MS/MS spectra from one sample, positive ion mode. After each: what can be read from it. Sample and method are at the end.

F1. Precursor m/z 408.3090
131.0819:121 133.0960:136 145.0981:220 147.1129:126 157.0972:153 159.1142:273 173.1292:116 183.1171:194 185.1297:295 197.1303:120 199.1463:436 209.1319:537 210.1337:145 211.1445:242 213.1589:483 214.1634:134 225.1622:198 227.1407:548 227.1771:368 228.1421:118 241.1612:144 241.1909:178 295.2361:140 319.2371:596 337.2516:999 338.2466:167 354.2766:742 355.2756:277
Ion formula probably C24H42NO4+. This scan alone may not settle the call. Much of the strong signal is not assigned to this ion. RT = 273 s

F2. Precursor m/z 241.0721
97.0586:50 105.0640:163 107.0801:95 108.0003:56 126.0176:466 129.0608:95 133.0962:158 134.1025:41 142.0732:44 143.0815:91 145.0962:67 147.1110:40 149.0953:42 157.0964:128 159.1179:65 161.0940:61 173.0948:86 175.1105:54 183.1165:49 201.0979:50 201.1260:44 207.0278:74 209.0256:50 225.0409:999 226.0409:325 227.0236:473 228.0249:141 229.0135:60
Reads as siloxane background ion. This scan alone may not settle the call. RT = 280 s

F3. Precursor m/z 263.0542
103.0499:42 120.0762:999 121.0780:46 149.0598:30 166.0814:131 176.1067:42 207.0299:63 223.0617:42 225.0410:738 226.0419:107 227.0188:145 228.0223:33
Reads as siloxane background ion. This scan alone may not settle the call. RT = 280 s

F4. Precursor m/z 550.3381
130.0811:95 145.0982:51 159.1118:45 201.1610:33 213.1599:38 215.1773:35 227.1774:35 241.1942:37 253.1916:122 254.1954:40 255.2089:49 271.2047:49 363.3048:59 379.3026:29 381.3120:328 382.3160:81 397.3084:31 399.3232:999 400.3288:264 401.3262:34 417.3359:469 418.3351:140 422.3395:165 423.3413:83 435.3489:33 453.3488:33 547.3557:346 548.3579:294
[M+NH4]+ of C27H48O8S; probably CC(CCCC(C)(O)COS(=O)(=O)O)C1CCC2C3C(O)CC4CC(O)CCC4(C)C3CC(O)C12C or a near isomer. Likely class: Steroids and steroid derivatives. RT = 282 s.
Fragment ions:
- 253.1916: C19H25+
- 255.2089: C19H27+
- 271.2047: C19H27O+
- 399.3232: C24H47O2S+
- 417.3359: C24H49O3S+
- 423.3413: C26H47O4+
Ranked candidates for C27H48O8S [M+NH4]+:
- CC(CCCC(C)(O)COS(=O)(=O)O)C1CCC2C3C(O)CC4CC(O)CCC4(C)C3CC(O)C12C (17%)
- 5b-Cyprinol sulfate, CC(CCCC(CO)COS(=O)(=O)O)C1CCC2C3C(O)CC4CC(O)CCC4(C)C3CC(O)C12C (8%)
- other (75%)

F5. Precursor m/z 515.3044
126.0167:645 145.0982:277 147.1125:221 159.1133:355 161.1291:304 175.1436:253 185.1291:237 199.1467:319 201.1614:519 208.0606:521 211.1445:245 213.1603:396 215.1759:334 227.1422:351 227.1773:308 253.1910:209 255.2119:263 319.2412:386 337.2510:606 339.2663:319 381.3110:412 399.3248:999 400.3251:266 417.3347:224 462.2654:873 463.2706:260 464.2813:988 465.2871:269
Ion formula probably C27H47O7S+. This scan alone may not settle the call. RT = 285 s

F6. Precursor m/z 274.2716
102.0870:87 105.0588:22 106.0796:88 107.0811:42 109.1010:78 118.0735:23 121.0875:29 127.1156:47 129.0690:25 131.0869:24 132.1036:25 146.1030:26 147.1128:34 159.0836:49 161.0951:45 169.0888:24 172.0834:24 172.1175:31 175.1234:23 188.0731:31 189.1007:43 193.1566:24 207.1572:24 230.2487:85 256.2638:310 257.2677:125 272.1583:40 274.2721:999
Ion formula probably C16H36NO2+. RT = 287 s

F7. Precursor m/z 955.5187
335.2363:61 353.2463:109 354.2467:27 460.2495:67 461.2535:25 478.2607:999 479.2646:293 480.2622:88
Ion formula probably C52H79N2O10S2+. Another ion of the same compound would help confirm this. RT = 290 s

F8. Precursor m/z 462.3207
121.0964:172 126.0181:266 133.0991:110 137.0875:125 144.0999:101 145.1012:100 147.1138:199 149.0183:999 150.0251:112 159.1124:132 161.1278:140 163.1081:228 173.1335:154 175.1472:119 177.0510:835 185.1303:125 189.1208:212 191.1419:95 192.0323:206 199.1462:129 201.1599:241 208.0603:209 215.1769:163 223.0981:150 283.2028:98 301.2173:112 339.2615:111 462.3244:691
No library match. No confident formula. Small ions: 145.1012 C11H13+, 126.0181 C5H4NO3+. RT = 290 s

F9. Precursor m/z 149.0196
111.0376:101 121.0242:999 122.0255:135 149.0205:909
Ion formula probably C6H6NaO3+. Possibly formed in the source. RT = 291 s.
Fragment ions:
- 121.0242: C5H6NaO2+
- 149.0205: precursor

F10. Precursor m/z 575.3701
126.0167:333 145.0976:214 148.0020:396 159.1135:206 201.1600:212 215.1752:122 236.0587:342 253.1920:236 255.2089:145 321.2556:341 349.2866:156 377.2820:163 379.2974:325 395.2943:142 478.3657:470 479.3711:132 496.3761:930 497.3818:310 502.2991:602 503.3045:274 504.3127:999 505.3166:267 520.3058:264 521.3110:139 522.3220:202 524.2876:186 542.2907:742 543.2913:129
Tentatively CC(CCCC(C)C1CCC2C3C(O)CC4CC(O)CCC4(C)C3CC(O)C12C)C(=O)NCCS(=O)(=O)O or a related isomer (C29H51NO7S, [M+NH4]+). Likely class: Steroids and steroid derivatives. This scan alone may not settle the call. RT = 295 s.
Fragment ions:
- 126.0167: C5H4NO3+
- 215.1752: C11H23N2O2+
- 253.1920: C19H25+
- 255.2089: C19H27+
- 321.2556: C16H37N2O2S+
- 504.3127: C29H46NO4S+
- 521.3110: C29H47NO5S+•
- 522.3220: C29H48NO5S+
Ranked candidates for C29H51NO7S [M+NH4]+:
- CC(CCCC(C)C1CCC2C3C(O)CC4CC(O)CCC4(C)C3CC(O)C12C)C(=O)NCCS(=O)(=O)O (21%)
- CC(CCCC(C)C1CCC2C3C(O)CC4CC(O)CC(O)C4(C)C3CCC12C)C(=O)NCCS(=O)(=O)O (3%)
- other (76%)

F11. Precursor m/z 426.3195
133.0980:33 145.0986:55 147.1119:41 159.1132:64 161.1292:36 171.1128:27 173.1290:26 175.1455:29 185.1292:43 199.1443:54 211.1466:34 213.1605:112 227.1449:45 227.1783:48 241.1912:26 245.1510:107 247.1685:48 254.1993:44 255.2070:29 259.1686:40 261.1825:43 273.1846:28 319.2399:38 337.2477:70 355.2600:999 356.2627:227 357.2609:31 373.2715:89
Tentatively cholic acid, CC(CCC(=O)O)C1CCC2C3C(O)CC4CC(O)CCC4(C)C3CC(O)C12C (C24H40O5, [M+NH4]+). Likely class: Steroids and steroid derivatives. This scan alone may not settle the call. RT = 298 s.
Fragment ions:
- 213.1605: C16H21+
- 227.1783: C17H23+
- 337.2477: C24H33O+
- 355.2600: C24H35O2+
- 373.2715: C24H37O3+
Ranked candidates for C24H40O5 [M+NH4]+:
- cholic acid, CC(CCC(=O)O)C1CCC2C3C(O)CC4CC(O)CCC4(C)C3CC(O)C12C (54%)
- Muricholic acid, CC(CCC(=O)O)C1CCC2C3C(O)C(O)C4CC(O)CCC4(C)C3CCC12C (6%)
- other (40%)

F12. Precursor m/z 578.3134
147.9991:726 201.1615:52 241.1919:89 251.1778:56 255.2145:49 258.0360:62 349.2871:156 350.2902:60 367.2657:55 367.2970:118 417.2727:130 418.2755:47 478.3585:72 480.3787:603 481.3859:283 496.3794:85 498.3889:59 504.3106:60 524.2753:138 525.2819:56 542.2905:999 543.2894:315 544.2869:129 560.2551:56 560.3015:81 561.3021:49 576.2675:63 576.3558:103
Ion formula probably C29H49NNaO7S+. Likely class: Steroids and steroid derivatives. RT = 301 s.
Fragment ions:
- 147.9991: C5H3NNaO3+
- 201.1615: C15H21+
- 560.3015: C29H47NNaO6S+

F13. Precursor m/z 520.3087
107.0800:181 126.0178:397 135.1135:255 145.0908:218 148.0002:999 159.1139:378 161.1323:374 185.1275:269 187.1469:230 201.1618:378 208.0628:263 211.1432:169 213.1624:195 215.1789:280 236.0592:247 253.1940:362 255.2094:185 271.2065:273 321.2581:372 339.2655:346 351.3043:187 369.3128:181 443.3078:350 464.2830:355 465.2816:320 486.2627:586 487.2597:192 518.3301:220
Ion formula probably C29H46NO5S+. Another ion of the same compound would help confirm this. RT = 301 s.
Fragment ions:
- 126.0178: C5H4NO3+
- 161.1323: C12H17+
- 187.1469: C14H19+
- 201.1618: C15H21+
- 208.0628: C7H14NO4S+
- 213.1624: C16H21+
- 215.1789: C16H23+
- 253.1940: C19H25+
- 255.2094: C19H27+
- 271.2065: C16H31OS+
- 321.2581: C21H37S+
- 339.2655: C24H35O+
- 486.2627: C28H40NO4S+

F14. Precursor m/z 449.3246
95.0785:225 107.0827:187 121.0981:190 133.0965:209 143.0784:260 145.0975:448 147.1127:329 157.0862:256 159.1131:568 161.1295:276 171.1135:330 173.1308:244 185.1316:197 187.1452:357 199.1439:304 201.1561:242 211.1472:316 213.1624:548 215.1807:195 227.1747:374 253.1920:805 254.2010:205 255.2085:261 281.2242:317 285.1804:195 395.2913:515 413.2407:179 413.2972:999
Composition C27H45O5+; not identified further. This scan alone may not settle the call. Much of the strong signal is not assigned to this ion. RT = 303 s

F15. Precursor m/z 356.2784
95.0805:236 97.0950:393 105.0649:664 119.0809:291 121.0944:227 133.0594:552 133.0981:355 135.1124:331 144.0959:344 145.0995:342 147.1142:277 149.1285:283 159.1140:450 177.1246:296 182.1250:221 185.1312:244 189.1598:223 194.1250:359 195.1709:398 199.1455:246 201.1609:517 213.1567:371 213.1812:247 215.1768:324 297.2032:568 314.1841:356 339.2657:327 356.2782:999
Ion formula probably C20H38NO4+. Much of the strong signal is not assigned to this ion. RT = 304 s

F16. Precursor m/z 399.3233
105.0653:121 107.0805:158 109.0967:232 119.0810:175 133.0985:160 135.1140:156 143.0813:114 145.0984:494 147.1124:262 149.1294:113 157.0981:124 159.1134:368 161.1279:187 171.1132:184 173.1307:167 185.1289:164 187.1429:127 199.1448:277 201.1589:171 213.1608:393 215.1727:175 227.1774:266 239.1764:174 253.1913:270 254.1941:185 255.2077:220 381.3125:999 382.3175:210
Composition C27H43O2+; not identified further. This scan alone may not settle the call. Much of the strong signal is not assigned to this ion. RT = 305 s

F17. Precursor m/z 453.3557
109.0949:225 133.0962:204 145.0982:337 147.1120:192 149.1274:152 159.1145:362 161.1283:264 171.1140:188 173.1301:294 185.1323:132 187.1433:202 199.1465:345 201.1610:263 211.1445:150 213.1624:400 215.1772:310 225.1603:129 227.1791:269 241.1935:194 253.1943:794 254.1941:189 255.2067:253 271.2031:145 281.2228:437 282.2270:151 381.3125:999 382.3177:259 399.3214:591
Composition C27H49O5+; not identified further. Much of the strong signal is not assigned to this ion. RT = 306 s

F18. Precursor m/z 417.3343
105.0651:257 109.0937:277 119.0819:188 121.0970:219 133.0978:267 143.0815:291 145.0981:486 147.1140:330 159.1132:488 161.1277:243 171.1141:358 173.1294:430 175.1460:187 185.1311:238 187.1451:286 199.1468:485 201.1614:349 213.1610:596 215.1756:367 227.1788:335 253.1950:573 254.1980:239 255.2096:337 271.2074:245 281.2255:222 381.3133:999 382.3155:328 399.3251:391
Composition C27H45O3+; not identified further. This scan alone may not settle the call. Much of the strong signal is not assigned to this ion. RT = 306 s

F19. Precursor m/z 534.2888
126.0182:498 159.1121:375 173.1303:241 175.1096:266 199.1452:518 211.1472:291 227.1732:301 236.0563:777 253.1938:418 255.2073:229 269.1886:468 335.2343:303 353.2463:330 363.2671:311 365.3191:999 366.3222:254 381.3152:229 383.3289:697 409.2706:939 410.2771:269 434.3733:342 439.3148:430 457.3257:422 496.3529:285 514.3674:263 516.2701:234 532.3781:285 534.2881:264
Ion formula probably C27H45NNaO6S+. This scan alone may not settle the call. RT = 311 s.
Fragment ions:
- 126.0182: C5H4NO3+
- 173.1303: C13H17+
- 175.1096: C12H15O+
- 365.3191: C24H45S+
- 381.3152: C24H45OS+
- 439.3148: C27H44NaO3+
- 516.2701: C27H43NNaO5S+
- 534.2881: precursor

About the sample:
Source given for the study: animalia
MS platform: maXis
Preparation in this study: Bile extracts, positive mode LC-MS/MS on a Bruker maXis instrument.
Method: positive mode LC-MS/MS, maXis
Material: bile
Title: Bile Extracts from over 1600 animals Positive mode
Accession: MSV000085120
